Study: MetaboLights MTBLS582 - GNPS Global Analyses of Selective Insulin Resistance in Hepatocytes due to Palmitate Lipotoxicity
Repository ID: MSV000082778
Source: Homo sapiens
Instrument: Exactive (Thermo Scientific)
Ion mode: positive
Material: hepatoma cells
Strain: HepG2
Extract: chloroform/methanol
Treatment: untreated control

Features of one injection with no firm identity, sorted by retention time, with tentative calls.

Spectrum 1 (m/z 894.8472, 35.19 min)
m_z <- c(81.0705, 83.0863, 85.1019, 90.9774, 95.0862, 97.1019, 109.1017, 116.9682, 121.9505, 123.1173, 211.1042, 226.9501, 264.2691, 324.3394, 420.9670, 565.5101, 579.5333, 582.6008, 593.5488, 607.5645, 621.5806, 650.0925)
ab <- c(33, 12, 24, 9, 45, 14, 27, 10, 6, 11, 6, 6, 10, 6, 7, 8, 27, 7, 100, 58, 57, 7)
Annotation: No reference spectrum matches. No formula scored well. Low-mass fragments fit 123.1173 C9H15+, 109.1017 C8H13+, 97.1019 C7H13+, 95.0862 C7H11+, 85.1019 C6H13+, 83.0863 C6H11+, 81.0705 C6H9+.

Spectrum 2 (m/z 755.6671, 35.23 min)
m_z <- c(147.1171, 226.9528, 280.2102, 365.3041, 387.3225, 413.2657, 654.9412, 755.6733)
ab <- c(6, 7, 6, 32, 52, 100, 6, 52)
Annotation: The ion is C51H88NaO2+. Another ion of the same compound would help confirm this. Some main peaks are unassigned, so the spectrum may be mixed.

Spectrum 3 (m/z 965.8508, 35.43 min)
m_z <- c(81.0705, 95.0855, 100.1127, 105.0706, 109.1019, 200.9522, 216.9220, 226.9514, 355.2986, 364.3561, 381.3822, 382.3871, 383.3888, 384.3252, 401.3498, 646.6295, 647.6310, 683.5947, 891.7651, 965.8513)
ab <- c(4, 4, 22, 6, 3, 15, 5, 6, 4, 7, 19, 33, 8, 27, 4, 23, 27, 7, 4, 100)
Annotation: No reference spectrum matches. No formula scored well. Low-mass fragments fit 109.1019 C8H13+, 105.0706 C8H9+, 100.1127 C6H14N+, 95.0855 C7H11+, 81.0705 C6H9+.

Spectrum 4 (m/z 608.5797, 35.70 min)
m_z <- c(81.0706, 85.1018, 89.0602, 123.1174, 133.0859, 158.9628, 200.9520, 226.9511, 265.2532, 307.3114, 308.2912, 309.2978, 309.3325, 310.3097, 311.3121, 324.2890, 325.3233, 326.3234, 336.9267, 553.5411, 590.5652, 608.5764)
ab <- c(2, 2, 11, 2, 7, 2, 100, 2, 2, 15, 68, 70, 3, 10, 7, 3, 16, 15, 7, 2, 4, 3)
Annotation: Tentative composition C38H75N2O3+. What was isolated is the M+1 isotope of that ion.

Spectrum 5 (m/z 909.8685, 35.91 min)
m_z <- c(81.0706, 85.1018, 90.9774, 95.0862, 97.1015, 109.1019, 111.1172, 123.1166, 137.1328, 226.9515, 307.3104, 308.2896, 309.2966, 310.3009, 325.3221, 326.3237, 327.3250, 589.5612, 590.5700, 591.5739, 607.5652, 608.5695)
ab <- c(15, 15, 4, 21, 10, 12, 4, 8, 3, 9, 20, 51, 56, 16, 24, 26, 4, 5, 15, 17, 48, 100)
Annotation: Tentative composition C57H114NO6+. What was isolated is the M+1 isotope of that ion.

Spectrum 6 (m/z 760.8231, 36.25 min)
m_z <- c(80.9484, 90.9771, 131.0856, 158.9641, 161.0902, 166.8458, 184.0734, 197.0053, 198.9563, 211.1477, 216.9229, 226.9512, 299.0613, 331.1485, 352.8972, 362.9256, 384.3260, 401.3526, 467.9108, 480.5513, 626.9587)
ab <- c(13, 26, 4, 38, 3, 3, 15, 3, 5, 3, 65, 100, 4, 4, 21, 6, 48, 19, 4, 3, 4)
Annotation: Reads as salt cluster ion (C10H10O20ClNa12+). Estimated probability 0.74.

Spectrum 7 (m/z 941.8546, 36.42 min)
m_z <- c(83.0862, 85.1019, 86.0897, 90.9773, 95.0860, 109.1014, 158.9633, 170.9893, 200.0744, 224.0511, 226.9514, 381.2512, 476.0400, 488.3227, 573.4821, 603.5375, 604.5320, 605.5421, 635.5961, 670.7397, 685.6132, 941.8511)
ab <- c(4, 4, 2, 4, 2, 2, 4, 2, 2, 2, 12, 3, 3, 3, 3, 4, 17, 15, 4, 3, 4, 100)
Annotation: The ion is C59H114NaO6+.

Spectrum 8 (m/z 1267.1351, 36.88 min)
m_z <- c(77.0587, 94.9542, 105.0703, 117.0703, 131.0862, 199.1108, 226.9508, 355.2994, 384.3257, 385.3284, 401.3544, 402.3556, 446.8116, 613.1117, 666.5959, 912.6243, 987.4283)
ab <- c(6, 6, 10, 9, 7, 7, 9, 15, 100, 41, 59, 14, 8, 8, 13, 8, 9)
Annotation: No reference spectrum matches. No formula scored well. Low-mass fragments fit 131.0862 C10H11+, 117.0703 C9H9+, 105.0703 C8H9+.

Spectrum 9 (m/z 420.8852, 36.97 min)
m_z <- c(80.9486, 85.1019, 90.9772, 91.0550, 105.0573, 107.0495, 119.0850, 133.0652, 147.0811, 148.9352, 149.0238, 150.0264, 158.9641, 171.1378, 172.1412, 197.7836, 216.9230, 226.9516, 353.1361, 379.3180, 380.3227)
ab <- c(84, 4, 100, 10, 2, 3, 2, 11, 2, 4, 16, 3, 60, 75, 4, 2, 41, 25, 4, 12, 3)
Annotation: Reads as salt cluster ion (C5H5O10ClNa7+). Estimated probability 0.76.

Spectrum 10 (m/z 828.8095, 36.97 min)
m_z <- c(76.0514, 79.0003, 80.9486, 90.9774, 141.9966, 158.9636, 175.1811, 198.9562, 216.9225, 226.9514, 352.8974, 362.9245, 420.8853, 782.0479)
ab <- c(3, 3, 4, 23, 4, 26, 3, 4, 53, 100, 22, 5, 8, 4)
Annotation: Reads as salt cluster ion (C11H11O22ClNa13+). Estimated probability 0.81.

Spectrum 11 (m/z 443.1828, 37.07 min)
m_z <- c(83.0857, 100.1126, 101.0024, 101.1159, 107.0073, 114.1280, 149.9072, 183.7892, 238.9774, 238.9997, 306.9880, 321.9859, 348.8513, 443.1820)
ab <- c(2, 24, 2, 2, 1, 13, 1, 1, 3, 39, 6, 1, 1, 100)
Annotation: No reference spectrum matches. No formula scored well. Low-mass fragments fit 114.1280 C7H16N+, 100.1126 C6H14N+.

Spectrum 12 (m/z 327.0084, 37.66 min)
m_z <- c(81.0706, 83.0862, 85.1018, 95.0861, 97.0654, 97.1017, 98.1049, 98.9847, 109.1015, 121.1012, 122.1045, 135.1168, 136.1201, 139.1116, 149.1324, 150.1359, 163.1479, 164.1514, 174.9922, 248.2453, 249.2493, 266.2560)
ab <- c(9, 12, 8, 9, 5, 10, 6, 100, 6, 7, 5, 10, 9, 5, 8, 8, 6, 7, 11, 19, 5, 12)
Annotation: Tentative composition C9H19Cl3O4P+.

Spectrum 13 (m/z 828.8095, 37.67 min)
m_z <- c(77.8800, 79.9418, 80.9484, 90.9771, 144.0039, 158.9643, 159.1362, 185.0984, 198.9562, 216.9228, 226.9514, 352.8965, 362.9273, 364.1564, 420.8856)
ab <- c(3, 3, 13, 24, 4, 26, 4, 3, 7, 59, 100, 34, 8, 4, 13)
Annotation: Reads as salt cluster ion (C11H11O22ClNa13+). Estimated probability 0.81.

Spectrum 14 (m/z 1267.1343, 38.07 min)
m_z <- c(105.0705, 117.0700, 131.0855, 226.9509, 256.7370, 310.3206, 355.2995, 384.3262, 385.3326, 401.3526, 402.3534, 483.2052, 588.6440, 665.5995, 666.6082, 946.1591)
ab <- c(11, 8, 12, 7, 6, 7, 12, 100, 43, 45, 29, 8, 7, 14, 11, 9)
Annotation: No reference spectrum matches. No formula scored well. Low-mass fragments fit 117.0700 C9H9+, 105.0705 C8H9+.

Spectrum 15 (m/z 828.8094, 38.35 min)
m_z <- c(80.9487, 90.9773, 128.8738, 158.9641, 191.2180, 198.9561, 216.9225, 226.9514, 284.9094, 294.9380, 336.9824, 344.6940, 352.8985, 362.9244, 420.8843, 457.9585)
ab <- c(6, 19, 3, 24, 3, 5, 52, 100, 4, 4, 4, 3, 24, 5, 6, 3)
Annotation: Reads as salt cluster ion (C11H11O22ClNa13+). Estimated probability 0.81.

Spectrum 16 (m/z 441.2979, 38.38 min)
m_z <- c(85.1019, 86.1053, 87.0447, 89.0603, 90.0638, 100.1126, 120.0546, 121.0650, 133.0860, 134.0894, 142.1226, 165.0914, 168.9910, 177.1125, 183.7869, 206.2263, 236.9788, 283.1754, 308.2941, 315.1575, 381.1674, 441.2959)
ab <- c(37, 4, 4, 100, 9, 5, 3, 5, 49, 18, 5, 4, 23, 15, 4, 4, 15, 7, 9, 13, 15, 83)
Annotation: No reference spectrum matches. Formula candidates: C21H46O7P+ (score 0.18, explains 54%). Low-mass fragments fit 133.0860 C6H13O3+, 121.0650 C8H9O+, 100.1126 C6H14N+, 89.0603 C4H9O2+, 85.1019 C6H13+. Commonly read as 133.0860 (polyethylene glycol unit), 89.0603 (polyethylene glycol unit), though other structures fit.

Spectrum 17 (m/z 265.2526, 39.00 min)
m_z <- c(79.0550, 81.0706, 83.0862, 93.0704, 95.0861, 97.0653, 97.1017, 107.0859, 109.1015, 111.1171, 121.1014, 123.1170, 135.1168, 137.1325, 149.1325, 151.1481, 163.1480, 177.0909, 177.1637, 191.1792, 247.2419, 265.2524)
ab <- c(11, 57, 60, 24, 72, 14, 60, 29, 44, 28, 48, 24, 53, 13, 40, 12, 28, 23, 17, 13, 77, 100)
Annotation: The ion is C18H33O+. Estimated probability 1.00.
Peaks:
- 79.0550 = C6H7+
- 81.0706 = C6H9+
- 83.0862 = C6H11+
- 93.0704 = C7H9+
- 95.0861 = C7H11+
- 97.0653 = C6H9O+
- 97.1017 = C7H13+
- 107.0859 = C8H11+
- 109.1015 = C8H13+
- 111.1171 = C8H15+
- 121.1014 = C9H13+
- 123.1170 = C9H15+
- 135.1168 = C10H15+
- 137.1325 = C10H17+
- 149.1325 = C11H17+
- 151.1481 = C11H19+
- 163.1480 = C12H19+
- 177.1637 = C13H21+ (C5H12O lost)
- 191.1792 = C14H23+ (C4H10O lost)
- 265.2524 = C18H33O+ (precursor)

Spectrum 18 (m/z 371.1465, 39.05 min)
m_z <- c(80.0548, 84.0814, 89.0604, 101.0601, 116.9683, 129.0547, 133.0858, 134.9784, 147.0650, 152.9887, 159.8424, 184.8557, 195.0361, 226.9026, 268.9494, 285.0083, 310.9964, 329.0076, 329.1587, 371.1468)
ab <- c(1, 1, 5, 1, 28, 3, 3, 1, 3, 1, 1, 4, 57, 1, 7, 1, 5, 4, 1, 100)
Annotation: Reads as metal adduct ion. Estimated probability 0.57.

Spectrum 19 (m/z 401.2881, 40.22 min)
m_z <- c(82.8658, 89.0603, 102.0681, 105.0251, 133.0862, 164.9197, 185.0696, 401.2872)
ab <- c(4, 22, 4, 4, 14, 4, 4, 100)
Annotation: Likely formula C20H42O6 ([M+Na]+, ion C20H42NaO6+). Likely class: Organooxygen compounds. Another ion of the same compound would help confirm this. Estimated probability 0.80.
Peaks:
- 89.0603 = C4H9O2+
- 133.0862 = C6H13O3+
- 401.2872 = C20H42NaO6+ (precursor)

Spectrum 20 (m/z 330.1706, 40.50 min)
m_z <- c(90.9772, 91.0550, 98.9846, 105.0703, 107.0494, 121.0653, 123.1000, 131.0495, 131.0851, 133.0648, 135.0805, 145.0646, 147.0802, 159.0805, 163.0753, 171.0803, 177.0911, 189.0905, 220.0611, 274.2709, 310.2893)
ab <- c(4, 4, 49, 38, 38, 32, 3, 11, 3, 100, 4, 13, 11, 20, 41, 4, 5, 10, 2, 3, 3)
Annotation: [M+NH4]+ of C19H20O4; a weak lead is c1cc(OCC2CO2)ccc1Cc1ccc(OCC2CO2)cc1 or something close to it. Likely class: Benzene and substituted derivatives. Estimated probability 0.57.
Peaks:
- 105.0703 = C8H9+
- 107.0494 = C7H7O+
- 121.0653 = C8H9O+
- 131.0495 = C9H7O+
- 133.0648 = C9H9O+
- 145.0646 = C10H9O+
- 147.0802 = C10H11O+
- 159.0805 = C11H11O+
- 163.0753 = C10H11O2+
- 177.0911 = C11H13O2+
Structure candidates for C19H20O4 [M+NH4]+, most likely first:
- c1cc(OCC2CO2)ccc1Cc1ccc(OCC2CO2)cc1 (0.18)
- c1ccc(OCC2CO2)c(Cc2ccccc2OCC2CO2)c1 (0.12)
- c1ccc(OCC2CO2)c(Cc2ccc(OCC3CO3)cc2)c1 (0.07)
- not listed (0.63)

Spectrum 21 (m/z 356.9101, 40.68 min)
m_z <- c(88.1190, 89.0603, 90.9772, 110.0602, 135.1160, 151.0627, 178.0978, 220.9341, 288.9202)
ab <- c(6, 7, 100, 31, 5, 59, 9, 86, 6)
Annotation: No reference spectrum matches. No formula scored well. Low-mass fragments fit 110.0602 C6H8NO+, 89.0603 C4H9O2+.

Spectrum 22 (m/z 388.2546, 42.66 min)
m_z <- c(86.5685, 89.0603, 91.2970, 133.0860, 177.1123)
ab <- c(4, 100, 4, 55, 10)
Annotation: Best structure, with high confidence: Octaethylene glycol, OCCOCCOCCOCCOCCOCCOCCOCCO (C16H34O9, [M+NH4]+). Estimated probability 0.91.
Peaks:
- 89.0603 = C4H9O2+ (*CCOCCO)
- 133.0860 = C6H13O3+ (*CCOCCOCCO)
- 177.1123 = C8H17O4+ (*CCOCCOCCOCCO)
Structure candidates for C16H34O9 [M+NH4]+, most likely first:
- Octaethylene glycol, OCCOCCOCCOCCOCCOCCOCCOCCO (0.91)
- not listed (0.09)
